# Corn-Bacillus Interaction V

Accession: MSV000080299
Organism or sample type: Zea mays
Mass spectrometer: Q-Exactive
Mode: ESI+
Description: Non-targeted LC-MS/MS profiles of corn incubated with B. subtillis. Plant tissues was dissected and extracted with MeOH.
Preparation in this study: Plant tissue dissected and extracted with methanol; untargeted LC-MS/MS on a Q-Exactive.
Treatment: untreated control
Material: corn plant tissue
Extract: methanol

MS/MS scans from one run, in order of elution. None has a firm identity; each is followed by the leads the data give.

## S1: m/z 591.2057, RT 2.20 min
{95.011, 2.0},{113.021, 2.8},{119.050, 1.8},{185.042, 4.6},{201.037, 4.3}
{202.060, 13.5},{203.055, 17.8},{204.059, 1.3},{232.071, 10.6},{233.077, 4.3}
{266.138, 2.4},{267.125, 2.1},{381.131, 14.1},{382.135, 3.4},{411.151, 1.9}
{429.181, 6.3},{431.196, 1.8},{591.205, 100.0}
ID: Likely formula C27H36O13 ([M+Na]+, ion C27H36NaO13+).
Fragment ions: 591.205: precursor; 411.151: C16H27O12+; 381.131: C20H22NaO6+; 232.071: C11H13NaO4+•; 203.055: C8H11O6+; 202.060: C10H11NaO3+•; 201.037: C6H10NaO6+; 185.042: C6H10NaO5+; 113.021: C3H6NaO3+; 95.011: C3H4NaO2+
Candidates for C27H36O13 [M+Na]+, with the chance of each: COc1cc(C=CCO)ccc1OC(CO)C(OC1OC(CO)C(O)C(O)C1O)c1cc(OC)c(O)c(OC)c1, p=49%; Guaiacylglycerol beta-sinapyl ether 7-O-glucoside, COc1cc(C(OC2OC(CO)C(O)C(O)C2O)C(CO)Oc2c(OC)cc(C=CCO)cc2OC)ccc1O, p=7%; Citrusin B, COc1cc(C(O)C(CO)Oc2c(OC)cc(C=CCO)cc2OC)ccc1OC1OC(CO)C(O)C(O)C1O, p=5%; none of these, p=39%

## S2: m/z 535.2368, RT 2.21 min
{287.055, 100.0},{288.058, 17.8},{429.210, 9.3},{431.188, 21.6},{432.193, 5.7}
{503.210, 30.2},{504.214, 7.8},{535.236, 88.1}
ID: Likely formula C22H40O13 ([M+Na]+, ion C22H40NaO13+). This ion alone may not settle the call.
Fragment ions: 535.236: precursor; 503.210: C21H36NaO12+ loss of CH4O; 431.188: C18H32NaO10+; 429.210: C19H34NaO9+; 287.055: C15H11O6+

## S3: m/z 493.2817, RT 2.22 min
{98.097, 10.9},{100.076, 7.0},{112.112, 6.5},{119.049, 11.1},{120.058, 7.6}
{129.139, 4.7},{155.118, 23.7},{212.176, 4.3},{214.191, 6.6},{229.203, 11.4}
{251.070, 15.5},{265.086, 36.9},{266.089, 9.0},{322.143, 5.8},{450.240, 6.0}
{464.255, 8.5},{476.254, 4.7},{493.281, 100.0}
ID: [M+H]+ of C28H36N4O4; a weak lead is O=C1C2c3cc(ccc3OC2c2ccc(O)cc2)C2CC(O)=NCCCN1CCCCNCCCN2 or something close to it. Class: 2-arylbenzofuran flavonoids.
Fragment ions: 493.281: precursor; 476.254: C28H34N3O4+ loss of NH3; 464.255: C27H34N3O4+ loss of CH3N; 450.240: C26H32N3O4+ loss of C2H5N; 322.143: C20H20NO3+; 265.086: C17H13O3+; 251.070: C16H11O3+; 229.203: C11H25N4O+; 214.191: C11H24N3O+; 212.176: C11H22N3O+; 155.118: C8H15N2O+; 129.139: C7H17N2+; 120.058: C8H8O+•; 119.049: C8H7O+; 112.112: C7H14N+; 100.076: C5H10NO+; 98.097: C6H12N+
Candidates for C28H36N4O4 [M+H]+, with the chance of each: O=C1C2c3cc(ccc3OC2c2ccc(O)cc2)C2CC(O)=NCCCN1CCCCNCCCN2, p=35%; O=C1CC2NCCCNCCCCN(CCCN1)C(=O)C=Cc1ccc(O)c(c1)Oc1ccc2cc1, p=12%; O=C1CC2NCCCNCCCCN(CCCN1)C(=O)C1c3c(cccc32)OC1c1ccc(O)cc1, p=11%; O=C1CC2NCCCCNCCCN(CCCN1)C(=O)C1c3cc2ccc3OC1c1ccc(O)cc1, p=6%; none of these, p=36%

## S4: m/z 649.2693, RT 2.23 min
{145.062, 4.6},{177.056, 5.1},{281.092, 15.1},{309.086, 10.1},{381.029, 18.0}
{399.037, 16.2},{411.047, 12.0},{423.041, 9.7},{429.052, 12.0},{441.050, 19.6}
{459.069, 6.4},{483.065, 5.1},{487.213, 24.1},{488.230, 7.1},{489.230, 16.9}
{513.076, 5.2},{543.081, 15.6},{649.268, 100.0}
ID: Tentative composition C27H46NaO16+. This ion alone may not settle the call.
Fragment ions: 649.268: precursor; 489.230: C21H38NaO11+; 487.213: C21H36NaO11+; 429.052: C13H17O16+; 423.041: C12H16NaO15+; 399.037: C10H16NaO15+; 145.062: C8H10NaO+

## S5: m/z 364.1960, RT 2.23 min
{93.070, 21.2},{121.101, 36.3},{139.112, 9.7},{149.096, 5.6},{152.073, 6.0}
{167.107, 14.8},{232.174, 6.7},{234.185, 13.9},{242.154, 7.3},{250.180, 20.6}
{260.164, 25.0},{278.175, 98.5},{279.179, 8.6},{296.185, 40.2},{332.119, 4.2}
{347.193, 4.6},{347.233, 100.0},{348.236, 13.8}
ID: Tentative composition C16H30NO8+. This scan alone may not settle the call.

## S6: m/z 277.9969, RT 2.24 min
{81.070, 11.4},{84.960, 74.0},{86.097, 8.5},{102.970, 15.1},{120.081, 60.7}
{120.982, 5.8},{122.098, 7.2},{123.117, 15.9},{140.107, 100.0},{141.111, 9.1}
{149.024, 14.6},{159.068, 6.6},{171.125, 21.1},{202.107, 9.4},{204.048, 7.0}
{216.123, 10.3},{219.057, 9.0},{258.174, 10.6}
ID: Formula: undetermined. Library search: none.

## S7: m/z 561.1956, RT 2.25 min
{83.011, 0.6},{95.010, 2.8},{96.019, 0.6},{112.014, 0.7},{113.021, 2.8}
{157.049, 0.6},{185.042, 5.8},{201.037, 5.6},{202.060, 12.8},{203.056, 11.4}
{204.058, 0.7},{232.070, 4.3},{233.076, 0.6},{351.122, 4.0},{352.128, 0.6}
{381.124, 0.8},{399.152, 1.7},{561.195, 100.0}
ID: [M+Na]+ of C26H34O12; a weak lead is COc1cc(C(OC2OC(CO)C(O)C(O)C2O)C(CO)Oc2ccc(C=CCO)cc2OC)ccc1O or something close to it.
Fragment ions: 561.195: precursor; 399.152: C15H27O12+; 351.122: C19H20NaO5+; 232.070: C11H13NaO4+•; 203.056: C8H11O6+; 202.060: C10H11NaO3+•; 201.037: C6H10NaO6+; 185.042: C6H10NaO5+; 157.049: C7H9O4+; 113.021: C3H6NaO3+; 95.010: C3H4NaO2+; 83.011: C2H4NaO2+
Candidates for C26H34O12 [M+Na]+, with the chance of each: COc1cc(C(OC2OC(CO)C(O)C(O)C2O)C(CO)Oc2ccc(C=CCO)cc2OC)ccc1O, p=23%; COc1ccc(C(OC2OC(CO)C(O)C(O)C2O)C(CO)Oc2ccc(C=CCO)cc2OC)cc1O, p=10%; Citrusin A, COc1cc(C=CCO)ccc1OC(CO)C(O)c1ccc(OC2OC(CO)C(O)C(O)C2O)c(OC)c1, p=6%; COc1cc(C(O)C(COC2OC(CO)C(O)C(O)C2O)Oc2ccc(C=CCO)cc2OC)ccc1O, p=5%; none of these, p=56%

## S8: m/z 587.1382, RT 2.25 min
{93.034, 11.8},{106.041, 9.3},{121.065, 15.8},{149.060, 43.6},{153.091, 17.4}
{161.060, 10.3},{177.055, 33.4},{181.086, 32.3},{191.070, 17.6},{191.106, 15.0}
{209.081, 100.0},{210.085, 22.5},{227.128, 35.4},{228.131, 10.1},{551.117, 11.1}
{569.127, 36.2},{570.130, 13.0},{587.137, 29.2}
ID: Likely formula C26H28O14 ([M+Na]+, ion C26H28NaO14+).
Fragment ions: 587.137: precursor; 569.127: C26H26NaO13+ loss of H2O; 227.128: C12H19O4+; 209.081: C11H13O4+; 191.106: C12H15O2+; 191.070: C11H11O3+; 181.086: C10H13O3+; 177.055: C10H9O3+; 161.060: C10H9O2+; 153.091: C9H13O2+; 149.060: C9H9O2+; 121.065: C8H9O+; 93.034: C6H5O+
